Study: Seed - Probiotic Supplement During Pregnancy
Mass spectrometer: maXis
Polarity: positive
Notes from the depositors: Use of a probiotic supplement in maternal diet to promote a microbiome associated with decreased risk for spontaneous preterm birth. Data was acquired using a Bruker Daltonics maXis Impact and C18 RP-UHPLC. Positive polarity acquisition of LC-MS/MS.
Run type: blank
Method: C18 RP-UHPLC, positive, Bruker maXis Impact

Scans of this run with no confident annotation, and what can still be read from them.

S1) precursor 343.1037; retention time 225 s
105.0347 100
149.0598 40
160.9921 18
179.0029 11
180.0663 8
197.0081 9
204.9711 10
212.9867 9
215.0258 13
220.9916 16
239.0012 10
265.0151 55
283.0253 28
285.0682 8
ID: Likely formula C15H18O9 ([M+H]+, ion C15H19O9+).
Candidates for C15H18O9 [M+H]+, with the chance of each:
- O=C(OCCOC1OC(C(=O)O)C(O)C(O)C1O)c1ccccc1 (in silico), p=0.20
- none of these, p=0.80
Annotated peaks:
- 105.0347 = C7H5O+
- 149.0598 = C9H9O2+
- 160.9921 = CH5O9+
- 197.0081 = C8H5O6+
- 220.9916 = C6H5O9+

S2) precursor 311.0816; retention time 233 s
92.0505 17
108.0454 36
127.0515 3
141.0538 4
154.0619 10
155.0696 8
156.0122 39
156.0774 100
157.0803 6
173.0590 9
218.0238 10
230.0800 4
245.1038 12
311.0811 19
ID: Likely Sulfadimethoxine, COc1cc(NS(=O)(=O)c2ccc(N)cc2)nc(OC)n1 (C12H14N4O4S, [M+H]+).
Candidates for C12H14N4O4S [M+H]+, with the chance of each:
- Sulfadimethoxine, COc1cc(NS(=O)(=O)c2ccc(N)cc2)nc(OC)n1, p=0.79
- sulphamoprine, COc1cc(OC)nc(NS(=O)(=O)c2ccc(N)cc2)n1, p=0.09
- Sulfadoxine, COc1ncnc(NS(=O)(=O)c2ccc(N)cc2)c1OC, p=0.05
- none of these, p=0.07
Annotated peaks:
- 92.0505 = C6H6N+ (*c1ccc(N)cc1)
- 108.0454 = C6H6NO+
- 154.0619 = C6H8N3O2+ (*Nc1cc(OC)nc(OC)n1)
- 155.0696 = C8H11O3+
- 156.0122 = C6H6NO2S+ (*S(=O)(=O)c1ccc(N)cc1)
- 156.0774 = C6H10N3O2+ (*Nc1cc(OC)nc(OC)n1)
- 218.0238 = C6H8N3O4S+ (*S(=O)(=O)Nc1cc(OC)nc(OC)n1)
- 245.1038 = C12H13N4O2+ (loss of H2O2S)
- 311.0811 = precursor

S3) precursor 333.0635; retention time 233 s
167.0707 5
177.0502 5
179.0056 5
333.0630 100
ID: Tentative composition C12H14N4NaO4S+.
Candidates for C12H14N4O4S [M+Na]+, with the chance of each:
- Sulfadoxine, COc1ncnc(NS(=O)(=O)c2ccc(N)cc2)c1OC, p=0.27
- none of these, p=0.73
Annotated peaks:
- 167.0707 = C9H11O3+
- 177.0502 = C9H9N2S+
- 179.0056 = C5H4N2NaO4+
- 333.0630 = precursor

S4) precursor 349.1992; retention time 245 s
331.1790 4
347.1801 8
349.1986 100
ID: Tentative composition C18H30NaO5+. Another ion of the same compound would help confirm this.

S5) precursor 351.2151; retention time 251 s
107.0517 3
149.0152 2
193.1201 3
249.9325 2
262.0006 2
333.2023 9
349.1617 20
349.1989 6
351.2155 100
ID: Tentative composition C18H32NaO5+. This scan alone may not settle the call.

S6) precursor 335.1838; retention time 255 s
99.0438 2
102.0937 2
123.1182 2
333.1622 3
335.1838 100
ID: Composition C17H28NaO5+; not identified further. Another ion of the same compound would help confirm this.

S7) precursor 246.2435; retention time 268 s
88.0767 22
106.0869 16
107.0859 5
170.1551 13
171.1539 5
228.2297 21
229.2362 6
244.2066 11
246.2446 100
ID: Composition C14H32NO2+; not identified further. This scan alone may not settle the call.

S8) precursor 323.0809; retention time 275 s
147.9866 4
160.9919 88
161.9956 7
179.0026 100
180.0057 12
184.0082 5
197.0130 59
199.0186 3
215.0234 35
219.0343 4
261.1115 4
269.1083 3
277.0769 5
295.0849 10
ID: Likely metal adduct ion.

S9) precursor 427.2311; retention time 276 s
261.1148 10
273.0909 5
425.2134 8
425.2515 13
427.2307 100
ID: Composition C20H36NaO8+; not identified further. This scan alone may not settle the call.

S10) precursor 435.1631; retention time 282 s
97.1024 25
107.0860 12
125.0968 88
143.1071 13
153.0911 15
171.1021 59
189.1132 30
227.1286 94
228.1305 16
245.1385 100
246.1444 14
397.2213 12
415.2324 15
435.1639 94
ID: Tentative composition C20H28NaO9+. This scan alone may not settle the call.
Annotated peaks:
- 97.1024 = C7H13+
- 107.0860 = C8H11+
- 125.0968 = C8H13O+
- 143.1071 = C8H15O2+
- 153.0911 = C9H13O2+
- 171.1021 = C9H15O3+
- 189.1132 = C9H17O4+
- 227.1286 = C12H19O4+
- 435.1639 = precursor

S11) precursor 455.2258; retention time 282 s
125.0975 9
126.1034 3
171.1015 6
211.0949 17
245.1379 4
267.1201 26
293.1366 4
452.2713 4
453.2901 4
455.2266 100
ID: Tentative composition C21H36NaO9+.
Annotated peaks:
- 125.0975 = C8H13O+
- 293.1366 = C14H22NaO5+
- 455.2266 = precursor

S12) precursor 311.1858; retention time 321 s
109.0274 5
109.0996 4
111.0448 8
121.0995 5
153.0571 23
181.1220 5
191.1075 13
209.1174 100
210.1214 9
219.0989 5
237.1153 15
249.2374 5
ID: Likely formula C17H26O5 ([M+H]+, ion C17H27O5+).
Annotated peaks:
- 109.0274 = C6H5O2+
- 109.0996 = C8H13+
- 111.0448 = C6H7O2+
- 121.0995 = C9H13+
- 181.1220 = C11H17O2+
- 191.1075 = C12H15O2+
- 209.1174 = C12H17O3+
- 237.1153 = C13H17O4+ (loss of C4H10O)

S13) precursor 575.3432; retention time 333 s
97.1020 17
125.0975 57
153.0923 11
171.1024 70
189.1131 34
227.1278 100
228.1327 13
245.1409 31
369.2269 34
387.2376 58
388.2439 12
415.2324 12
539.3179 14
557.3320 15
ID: Tentative composition C29H51O11+.
Annotated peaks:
- 97.1020 = C7H13+
- 125.0975 = C8H13O+
- 153.0923 = C9H13O2+
- 171.1024 = C9H15O3+
- 189.1131 = C9H17O4+
- 227.1278 = C12H19O4+
- 245.1409 = C12H21O5+
- 369.2269 = C20H33O6+
- 387.2376 = C20H35O7+
- 415.2324 = C21H35O8+
- 539.3179 = C29H47O9+ (loss of 2 H2O)
- 557.3320 = C29H49O10+ (loss of H2O)

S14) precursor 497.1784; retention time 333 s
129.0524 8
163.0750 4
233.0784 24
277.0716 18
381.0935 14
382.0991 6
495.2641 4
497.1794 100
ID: Likely formula C25H30O9 ([M+Na]+, ion C25H30NaO9+).
Annotated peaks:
- 129.0524 = C4H10NaO3+
- 233.0784 = C11H14NaO4+
- 381.0935 = C19H18NaO7+
- 497.1794 = precursor

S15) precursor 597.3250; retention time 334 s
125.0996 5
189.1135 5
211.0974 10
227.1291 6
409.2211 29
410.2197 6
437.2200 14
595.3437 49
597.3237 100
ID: Composition C29H50NaO11+; not identified further.
Annotated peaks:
- 189.1135 = C9H17O4+
- 211.0974 = C11H15O4+
- 227.1291 = C12H19O4+
- 437.2200 = C21H34NaO8+
- 597.3237 = precursor

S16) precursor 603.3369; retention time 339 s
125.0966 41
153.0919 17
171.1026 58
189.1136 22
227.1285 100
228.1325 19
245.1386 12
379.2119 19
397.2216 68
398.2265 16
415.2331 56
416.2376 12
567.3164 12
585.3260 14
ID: Tentative composition C30H51O12+.
Annotated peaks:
- 125.0966 = C8H13O+
- 153.0919 = C9H13O2+
- 171.1026 = C9H15O3+
- 189.1136 = C9H17O4+
- 227.1285 = C12H19O4+
- 245.1386 = C12H21O5+
- 379.2119 = C21H31O6+
- 397.2216 = C21H33O7+
- 415.2331 = C21H35O8+
- 567.3164 = C30H47O10+ (loss of 2 H2O)
- 585.3260 = C30H49O11+ (loss of H2O)

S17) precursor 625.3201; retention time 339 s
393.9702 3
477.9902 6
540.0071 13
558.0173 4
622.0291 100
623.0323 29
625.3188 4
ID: Composition C30H50NaO12+; not identified further. Another ion of the same compound would help confirm this. Some main peaks are unassigned, so the spectrum may be mixed.

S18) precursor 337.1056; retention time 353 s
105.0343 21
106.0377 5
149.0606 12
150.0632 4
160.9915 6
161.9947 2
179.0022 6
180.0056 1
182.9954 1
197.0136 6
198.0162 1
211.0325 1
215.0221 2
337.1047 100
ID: Likely Diethylene glycol dibenzoate, O=C(OCCOCCOC(=O)c1ccccc1)c1ccccc1 (C18H18O5, [M+Na]+). Likely class: Benzene and substituted derivatives.
Candidates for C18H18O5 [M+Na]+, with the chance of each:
- Diethylene glycol dibenzoate, O=C(OCCOCCOC(=O)c1ccccc1)c1ccccc1, p=0.87
- none of these, p=0.13
Annotated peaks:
- 105.0343 = C7H5O+ benzoyl
- 149.0606 = C9H9O2+ (*CCOC(=O)c1ccccc1)
- 337.1047 = precursor

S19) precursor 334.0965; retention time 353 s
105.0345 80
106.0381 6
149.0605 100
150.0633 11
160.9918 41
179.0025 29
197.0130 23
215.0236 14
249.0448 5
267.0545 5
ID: No annotation.

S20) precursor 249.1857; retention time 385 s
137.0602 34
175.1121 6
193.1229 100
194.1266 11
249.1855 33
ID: Likely 3',5'-Bis(tert-butyl)-4'-hydroxyacetophenone, CC(=O)c1cc(C(C)(C)C)c(O)c(C(C)(C)C)c1 (C16H24O2, [M+H]+).
Candidates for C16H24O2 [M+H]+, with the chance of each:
- 3',5'-Bis(tert-butyl)-4'-hydroxyacetophenone, CC(=O)c1cc(C(C)(C)C)c(O)c(C(C)(C)C)c1, p=0.86
- 1-(3,5-dibutyl-4-hydroxyphenyl)ethanone, CCCCc1cc(C(C)=O)cc(CCCC)c1O, p=0.04
- none of these, p=0.10
Annotated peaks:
- 137.0602 = C8H9O2+
- 175.1121 = C12H15O+ (loss of C4H10O)
- 193.1229 = C12H17O2+ (*c1cc(C(C)=O)cc(C(C)(C)C)c1O)
- 249.1855 = precursor

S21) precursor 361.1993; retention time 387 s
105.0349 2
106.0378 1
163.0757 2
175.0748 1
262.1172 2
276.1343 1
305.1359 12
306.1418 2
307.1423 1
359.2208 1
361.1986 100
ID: Tentative composition C19H30NaO5+.
Annotated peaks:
- 105.0349 = C7H5O+
- 163.0757 = C10H11O2+
- 305.1359 = C15H22NaO5+ (loss of C4H8)
- 361.1986 = precursor

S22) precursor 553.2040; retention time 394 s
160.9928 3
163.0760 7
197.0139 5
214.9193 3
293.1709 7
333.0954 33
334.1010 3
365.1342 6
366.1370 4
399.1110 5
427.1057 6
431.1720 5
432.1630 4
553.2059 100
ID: Tentative composition C28H34NaO10+. This scan alone may not settle the call.
Candidates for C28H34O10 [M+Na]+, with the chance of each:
- bis[2-(2-benzoyloxyethoxy)ethyl] hexanedioate, O=C(CCCCC(=O)OCCOCCOC(=O)c1ccccc1)OCCOCCOC(=O)c1ccccc1, p=0.34
- none of these, p=0.66
Annotated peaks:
- 160.9928 = CH5O9+
- 163.0760 = C10H11O2+
- 293.1709 = C15H26NaO4+
- 365.1342 = C20H22NaO5+
- 399.1110 = C21H19O8+
- 553.2059 = precursor

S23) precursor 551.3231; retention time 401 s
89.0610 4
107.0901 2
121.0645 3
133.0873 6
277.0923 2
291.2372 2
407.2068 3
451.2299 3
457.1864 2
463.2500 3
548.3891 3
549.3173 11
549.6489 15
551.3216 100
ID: Small ions: 89.0610 C4H9O2+.

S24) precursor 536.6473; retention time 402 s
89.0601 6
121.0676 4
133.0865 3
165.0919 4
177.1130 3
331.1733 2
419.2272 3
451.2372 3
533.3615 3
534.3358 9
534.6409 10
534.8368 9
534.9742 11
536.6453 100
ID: Likely inorganic or metal-containing ion. This scan alone may not settle the call.

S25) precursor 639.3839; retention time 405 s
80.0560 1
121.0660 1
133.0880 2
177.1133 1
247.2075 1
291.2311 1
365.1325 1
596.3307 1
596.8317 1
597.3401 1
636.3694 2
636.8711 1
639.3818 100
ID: Formula candidates: C36H56NaO8+ (score 0.11, explains 80%). Losses from the precursor: C3H6 to 597.3401.

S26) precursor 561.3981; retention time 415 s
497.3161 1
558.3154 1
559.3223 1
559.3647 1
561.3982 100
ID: Tentative composition C28H58NaO9+. This scan alone may not settle the call.

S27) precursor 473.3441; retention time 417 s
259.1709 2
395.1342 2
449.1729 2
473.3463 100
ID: Tentative composition C24H50NaO7+. This scan alone may not settle the call.

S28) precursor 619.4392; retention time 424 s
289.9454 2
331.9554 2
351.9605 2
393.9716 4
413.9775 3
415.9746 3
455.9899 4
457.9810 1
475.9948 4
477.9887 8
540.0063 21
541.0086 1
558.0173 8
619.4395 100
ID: Tentative composition C31H64NaO10+. Another ion of the same compound would help confirm this.

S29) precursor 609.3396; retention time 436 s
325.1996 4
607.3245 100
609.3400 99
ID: Tentative composition C34H50NaO8+.
